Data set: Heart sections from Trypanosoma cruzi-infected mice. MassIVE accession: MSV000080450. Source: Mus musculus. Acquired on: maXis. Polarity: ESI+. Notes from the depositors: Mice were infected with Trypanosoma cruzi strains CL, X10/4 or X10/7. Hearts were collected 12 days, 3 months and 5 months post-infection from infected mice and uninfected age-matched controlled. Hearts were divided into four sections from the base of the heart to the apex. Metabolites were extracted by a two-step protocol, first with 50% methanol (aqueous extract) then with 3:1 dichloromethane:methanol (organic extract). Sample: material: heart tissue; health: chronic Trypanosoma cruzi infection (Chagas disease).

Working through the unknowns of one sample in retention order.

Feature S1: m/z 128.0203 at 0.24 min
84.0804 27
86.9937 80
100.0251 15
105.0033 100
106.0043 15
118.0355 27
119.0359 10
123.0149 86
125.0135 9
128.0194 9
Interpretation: Likely magnesium adduct ion: MgC3H6NO3+. (p = 0.66)

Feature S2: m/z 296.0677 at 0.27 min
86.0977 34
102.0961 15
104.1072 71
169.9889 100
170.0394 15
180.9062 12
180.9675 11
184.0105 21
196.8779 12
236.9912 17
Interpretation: Likely Glycero-3-phosphocholine, C[N+](C)(C)CCOP(=O)([O-])OCC(O)CO (C8H20NO6P, [M+K]+). Likely class: Glycerophospholipids. A better scan would help confirm this. (p = 0.84).
Peak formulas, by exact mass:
  86.0977 = C5H12N+
  104.1072 = C5H14NO+ choline
  180.9675 = C2H7KO5P+ loss of C6H13NO
  236.9912 = C5H11KO6P+ from *CCOP(=O)([O-])OCC(O)CO
Structure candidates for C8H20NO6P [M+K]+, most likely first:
  84% Glycero-3-phosphocholine, C[N+](C)(C)CCOP(=O)([O-])OCC(O)CO
  16% not listed

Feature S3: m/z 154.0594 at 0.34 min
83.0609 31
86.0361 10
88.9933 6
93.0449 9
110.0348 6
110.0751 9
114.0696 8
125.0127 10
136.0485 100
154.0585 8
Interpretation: Ion formula probably C4H9N3NaO2+. A better scan would help confirm this. (p = 0.82).
Peak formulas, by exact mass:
  83.0609 = C4H7N2+ loss of H2NNaO2
  136.0485 = C4H7N3NaO+ loss of H2O
  154.0585 = C4H9N3NaO2+ (precursor)
Structure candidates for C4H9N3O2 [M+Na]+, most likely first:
  28% Creatine, CN(CC(=O)O)C(=N)N
  72% not listed

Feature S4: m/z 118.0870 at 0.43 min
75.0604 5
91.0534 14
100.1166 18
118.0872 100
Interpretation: Ion formula probably C5H12NO2+.

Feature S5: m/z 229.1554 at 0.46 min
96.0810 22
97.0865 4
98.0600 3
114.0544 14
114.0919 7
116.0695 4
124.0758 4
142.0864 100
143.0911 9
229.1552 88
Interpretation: [M]+ of C11H21N2O3; best candidate, uncertain: Tmap, CC(C(=O)N1CCCC1C(=O)[O-])[N+](C)(C)C. (p = 0.69).
Peak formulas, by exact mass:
  96.0810 = C6H10N+ loss of C5H11NO3
  114.0544 = C5H8NO2+ loss of C6H13NO
  114.0919 = C6H12NO+ loss of C5H9NO2
  116.0695 = C5H10NO2+ loss of C6H11NO
  142.0864 = C7H12NO2+ loss of C4H9NO
  229.1552 = C11H21N2O3+ (precursor)
Structure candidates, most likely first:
  69% Tmap, CC(C(=O)N1CCCC1C(=O)[O-])[N+](C)(C)C as [M]+
  3% C[N+](C)(C)CCC(=O)N1CCCC1C(=O)O as [M]+ (in silico)
  28% not listed

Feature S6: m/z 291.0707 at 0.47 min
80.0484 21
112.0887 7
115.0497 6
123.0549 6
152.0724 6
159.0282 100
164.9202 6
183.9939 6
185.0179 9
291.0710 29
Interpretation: [M+Na]+ of C10H12N4O5; best candidate, uncertain: Inosine, O=c1nc[nH]c2c1ncn2C1OC(CO)C(O)C1O. A better scan would help confirm this. (p = 0.67).
Peak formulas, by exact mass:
  115.0497 = C4H7N2O2+ loss of C6H5N2NaO3
  123.0549 = C6H7N2O+ loss of C4H5N2NaO4
  159.0282 = C5H4N4NaO+ loss of C5H8O4
  291.0710 = C10H12N4NaO5+ (precursor)
Structure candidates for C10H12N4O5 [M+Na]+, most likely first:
  67% Inosine, O=c1nc[nH]c2c1ncn2C1OC(CO)C(O)C1O
  3% Allopurinol riboside, OCC1OC(n2ncc3c(O)ncnc32)C(O)C1O
  30% not listed

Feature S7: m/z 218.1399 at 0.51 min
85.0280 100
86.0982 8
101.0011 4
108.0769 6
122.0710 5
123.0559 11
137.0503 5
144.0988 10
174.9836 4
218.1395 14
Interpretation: Ion formula probably C10H20NO4+. (p = 0.90).
Peak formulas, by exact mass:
  85.0280 = C4H5O2+ loss of C6H15NO2
  218.1395 = C10H20NO4+ (precursor)

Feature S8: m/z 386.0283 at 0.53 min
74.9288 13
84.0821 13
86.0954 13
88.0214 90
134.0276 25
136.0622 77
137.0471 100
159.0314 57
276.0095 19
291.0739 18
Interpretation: Likely adenosine 5'-monophosphate, Nc1ncnc2c1ncn2C1OC(COP(=O)(O)O)C(O)C1O or a close isomer (C10H14N5O7P, [M+K]+). This ion alone may not settle the call. (p = 0.74).
Peak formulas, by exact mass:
  84.0821 = C5H10N+
  86.0954 = C5H12N+

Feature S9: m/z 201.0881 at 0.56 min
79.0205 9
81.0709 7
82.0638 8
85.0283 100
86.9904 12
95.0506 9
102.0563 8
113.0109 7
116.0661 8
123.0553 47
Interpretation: Ion formula probably C8H13N2O4+. (p = 0.56).
Peak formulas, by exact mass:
  81.0709 = C6H9+ loss of C2H4N2O4
  82.0638 = C5H8N+ loss of C3H5NO4
  85.0283 = C4H5O2+ loss of C4H8N2O2
  95.0506 = C6H7O+ loss of C2H6N2O3
  102.0563 = C4H8NO2+ loss of C4H5NO2
  123.0553 = C6H7N2O+ loss of C2H6O3

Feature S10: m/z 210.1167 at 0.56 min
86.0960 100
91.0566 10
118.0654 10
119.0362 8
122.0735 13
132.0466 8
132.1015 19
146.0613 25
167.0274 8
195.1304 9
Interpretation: Ion formula probably C8H20NO3S+. (p = 0.55).
Peak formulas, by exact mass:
  86.0960 = C5H12N+ loss of C3H8O3S
  91.0566 = C4H11S+ loss of C4H9NO3
  132.0466 = C5H10NOS+ loss of C3H10O2
  132.1015 = C6H14NO2+ loss of C2H6OS

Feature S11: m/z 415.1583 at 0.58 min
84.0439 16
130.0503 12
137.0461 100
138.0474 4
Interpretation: Small ions: 130.0503 C5H8NO3+. No formula scored well. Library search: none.

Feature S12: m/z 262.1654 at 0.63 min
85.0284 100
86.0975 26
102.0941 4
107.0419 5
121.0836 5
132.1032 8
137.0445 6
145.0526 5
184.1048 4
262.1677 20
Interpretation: Ion C12H24NO5+, likely [M+H]+ of C12H23NO5; structure open. A better scan would help confirm this. (p = 0.76).
Peak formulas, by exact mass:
  85.0284 = C4H5O2+ loss of C8H19NO3
  86.0975 = C5H12N+ loss of C7H12O5
  132.1032 = C6H14NO2+ loss of C6H10O3
  137.0445 = C4H9O5+ loss of C8H15N
  262.1677 = C12H24NO5+ (precursor)

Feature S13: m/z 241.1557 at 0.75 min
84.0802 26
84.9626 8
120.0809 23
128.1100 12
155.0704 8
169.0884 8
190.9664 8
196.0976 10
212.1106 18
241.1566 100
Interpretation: Ion formula probably C12H21N2O3+. A better scan would help confirm this.

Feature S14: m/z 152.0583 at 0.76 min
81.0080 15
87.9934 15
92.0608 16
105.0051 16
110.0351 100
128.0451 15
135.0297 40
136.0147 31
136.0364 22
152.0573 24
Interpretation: The ion is C5H6N5O+. Much of the strong signal is not assigned to this ion.

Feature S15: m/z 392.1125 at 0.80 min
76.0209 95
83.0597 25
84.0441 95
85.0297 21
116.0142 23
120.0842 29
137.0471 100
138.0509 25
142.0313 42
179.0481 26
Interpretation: Small ions: 85.0297 C4H5O2+. Candidate ion formulas, none certain: C14H22N3O8S+ (score 0.09, explains 100%). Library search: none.

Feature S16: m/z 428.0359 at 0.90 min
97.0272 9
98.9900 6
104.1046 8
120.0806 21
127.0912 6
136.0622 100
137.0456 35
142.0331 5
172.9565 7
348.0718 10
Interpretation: Likely Adenosine 5'-diphosphate, Nc1ncnc2c1ncn2C1OC(COP(=O)(O)OP(=O)(O)O)C(O)C1O or a close isomer (C10H15N5O10P2, [M+H]+). (p = 0.76).
Peak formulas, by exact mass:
  120.0806 = C8H10N+
  348.0718 = C10H15N5O7P+ loss of HPO3
Structure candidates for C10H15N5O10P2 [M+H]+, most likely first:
  22% Adenosine 5'-diphosphate, Nc1ncnc2c1ncn2C1OC(COP(=O)(O)OP(=O)(O)O)C(O)C1O
  5% Adenosine 3',5'-diphosphate, Nc1ncnc2c1ncn2C1OC(COP(=O)(O)O)C(OP(=O)(O)O)C1O
  4% adenosine-2'-5'-diphosphate, Nc1ncnc2c1ncn2C1OC(COP(=O)(O)O)C(O)C1OP(=O)(O)O
  3% Nc1ncnc2c1ncn2C1OC(CO)C(O)C1OP(=O)(O)OP(=O)(O)O
  66% not listed

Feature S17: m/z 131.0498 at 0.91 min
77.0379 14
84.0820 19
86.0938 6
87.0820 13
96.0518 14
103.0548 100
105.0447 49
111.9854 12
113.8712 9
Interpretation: Neutral losses: CO to 103.0548. Small ions: 103.0548 C8H7+, 84.0820 C5H10N+. No formula scored well. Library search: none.

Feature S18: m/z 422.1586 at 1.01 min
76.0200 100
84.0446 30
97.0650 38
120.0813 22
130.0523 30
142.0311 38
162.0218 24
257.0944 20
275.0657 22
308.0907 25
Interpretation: Ion formula probably C16H28N3O8S+. A better scan would help confirm this. (p = 0.70).
Peak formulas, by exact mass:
  84.0446 = C4H6NO+
  97.0650 = C6H9O+
  120.0813 = C8H10N+
  142.0311 = C6H8NOS+
  162.0218 = C5H8NO3S+
  275.0657 = C13H11N2O5+ loss of C3H17NO3S

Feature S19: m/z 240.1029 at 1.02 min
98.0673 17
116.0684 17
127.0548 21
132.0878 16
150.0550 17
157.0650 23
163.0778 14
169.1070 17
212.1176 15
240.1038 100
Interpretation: Ion formula probably C15H14NO2+. Much of the strong signal is not assigned to this ion.

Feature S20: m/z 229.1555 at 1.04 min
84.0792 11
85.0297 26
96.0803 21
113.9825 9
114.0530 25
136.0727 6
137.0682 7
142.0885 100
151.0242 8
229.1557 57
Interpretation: The ion is C11H21N2O3+. A better scan would help confirm this. Much of the strong signal is not assigned to this ion.

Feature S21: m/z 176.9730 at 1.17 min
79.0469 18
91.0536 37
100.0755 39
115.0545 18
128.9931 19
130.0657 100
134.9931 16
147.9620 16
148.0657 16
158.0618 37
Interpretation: No formula scored well. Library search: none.

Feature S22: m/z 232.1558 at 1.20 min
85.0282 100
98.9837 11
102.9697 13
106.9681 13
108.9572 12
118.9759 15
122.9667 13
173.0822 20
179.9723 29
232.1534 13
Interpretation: Ion formula probably C11H22NO4+. Much of the strong signal is not assigned to this ion.

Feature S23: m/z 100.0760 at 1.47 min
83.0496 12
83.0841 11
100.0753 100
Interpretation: Ion formula probably C5H10NO+. This ion alone may not settle the call. (p = 0.64).
Peak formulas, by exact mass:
  83.0496 = C5H7O+ loss of NH3
  100.0753 = C5H10NO+ (precursor)

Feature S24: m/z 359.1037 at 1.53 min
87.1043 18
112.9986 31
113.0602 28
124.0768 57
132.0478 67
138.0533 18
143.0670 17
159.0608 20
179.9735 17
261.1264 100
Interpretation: Ion C11H24N2O7PS+, likely [M+H]+ of C11H23N2O7PS; structure open. (p = 0.88).
Peak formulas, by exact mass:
  113.0602 = C6H9O2+
  124.0768 = C7H10NO+
  132.0478 = C5H10NOS+
  261.1264 = C11H21N2O3S+ loss of H3PO4
Structure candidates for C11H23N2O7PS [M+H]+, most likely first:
  46% Phosphopantetheine, CC(C)(COP(=O)(O)O)C(O)C(=O)NCCC(=O)NCCS
  54% not listed

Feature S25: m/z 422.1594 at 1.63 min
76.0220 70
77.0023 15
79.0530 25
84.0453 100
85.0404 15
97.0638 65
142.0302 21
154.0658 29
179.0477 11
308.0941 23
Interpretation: Ion C16H28N3O8S+, likely [M+H]+ of C16H27N3O8S; structure open. A better scan would help confirm this. (p = 0.78).
Peak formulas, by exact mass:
  76.0220 = C2H6NS+
  79.0530 = C6H7+
  84.0453 = C4H6NO+
  85.0404 = C3H5N2O+

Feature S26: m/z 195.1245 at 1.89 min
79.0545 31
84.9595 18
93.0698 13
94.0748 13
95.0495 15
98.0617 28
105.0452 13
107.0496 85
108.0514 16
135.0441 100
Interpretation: Candidate ion formulas, none certain: C9H15N4O+ (score 0.15, explains 54%). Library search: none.

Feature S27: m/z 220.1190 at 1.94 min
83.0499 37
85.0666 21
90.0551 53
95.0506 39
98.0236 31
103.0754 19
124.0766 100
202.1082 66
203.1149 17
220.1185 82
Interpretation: Likely pantothenic acid, CC(C)(CO)C(O)C(=O)NCCC(=O)O (C9H17NO5, [M+H]+). (p = 0.80).
Peak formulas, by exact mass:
  83.0499 = C5H7O+ loss of C4H11NO4
  90.0551 = C3H8NO2+ loss of C6H10O3
  95.0506 = C6H7O+ loss of C3H11NO4
  98.0236 = C4H4NO2+ loss of C5H14O3
  103.0754 = C5H11O2+ from *C(O)C(C)(C)CO
  124.0766 = C7H10NO+ loss of C2H8O4
  202.1082 = C9H16NO4+ loss of H2O
  220.1185 = C9H18NO5+ (precursor)
Structure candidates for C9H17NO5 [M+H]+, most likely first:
  80% pantothenic acid, CC(C)(CO)C(O)C(=O)NCCC(=O)O
  20% not listed

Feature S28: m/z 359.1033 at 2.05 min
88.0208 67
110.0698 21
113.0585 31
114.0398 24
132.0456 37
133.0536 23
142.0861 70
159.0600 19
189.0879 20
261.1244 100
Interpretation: Ion C11H24N2O7PS+, likely [M+H]+ of C11H23N2O7PS; structure open. (p = 0.81).
Peak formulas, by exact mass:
  88.0208 = C3H6NS+
  113.0585 = C6H9O2+
  132.0456 = C8H6NO+
  142.0861 = C7H12NO2+
  159.0600 = C6H11N2OS+
Structure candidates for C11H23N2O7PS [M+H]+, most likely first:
  46% Phosphopantetheine, CC(C)(COP(=O)(O)O)C(O)C(=O)NCCC(=O)NCCS
  54% not listed

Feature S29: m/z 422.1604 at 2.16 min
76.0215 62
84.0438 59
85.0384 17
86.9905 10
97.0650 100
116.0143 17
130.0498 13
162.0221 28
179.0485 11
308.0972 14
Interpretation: Ion C16H28N3O8S+, likely [M+H]+ of C16H27N3O8S; structure open. (p = 0.76).
Peak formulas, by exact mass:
  76.0215 = C2H6NS+
  84.0438 = C4H6NO+
  85.0384 = C3H5N2O+
  86.9905 = C3H3OS+
  97.0650 = C6H9O+
  130.0498 = C5H8NO3+
  162.0221 = C5H8NO3S+
  308.0972 = C15H18NO4S+ loss of CH10N2O4

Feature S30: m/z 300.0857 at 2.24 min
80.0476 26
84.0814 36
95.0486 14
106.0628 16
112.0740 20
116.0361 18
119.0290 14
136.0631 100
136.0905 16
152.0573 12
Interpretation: [M+H]+ of C10H14N5O4P; best candidate, uncertain: Besifovir, Nc1ncc2ncn(CC3(OCP(=O)(O)O)CC3)c2n1. (p = 0.56).
Peak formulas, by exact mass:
  84.0814 = C5H10N+
Structure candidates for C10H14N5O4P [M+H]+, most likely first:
  56% Besifovir, Nc1ncc2ncn(CC3(OCP(=O)(O)O)CC3)c2n1
  44% not listed
